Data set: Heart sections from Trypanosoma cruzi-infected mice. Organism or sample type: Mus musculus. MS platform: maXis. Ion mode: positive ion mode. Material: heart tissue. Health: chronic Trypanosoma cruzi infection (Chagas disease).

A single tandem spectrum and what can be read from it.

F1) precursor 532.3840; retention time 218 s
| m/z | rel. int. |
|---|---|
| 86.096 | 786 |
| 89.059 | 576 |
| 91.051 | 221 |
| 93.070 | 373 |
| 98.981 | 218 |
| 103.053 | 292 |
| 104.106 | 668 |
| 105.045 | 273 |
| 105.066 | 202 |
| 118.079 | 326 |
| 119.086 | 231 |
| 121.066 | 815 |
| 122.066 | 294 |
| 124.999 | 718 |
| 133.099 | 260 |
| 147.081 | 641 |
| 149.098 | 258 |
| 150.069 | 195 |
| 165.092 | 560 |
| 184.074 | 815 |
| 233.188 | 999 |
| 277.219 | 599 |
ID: Fragments with one fitting formula: 119.086 C9H11+, 104.106 C5H14NO+, 93.070 C7H9+, 89.059 C4H9O2+, 86.096 C5H12N+.
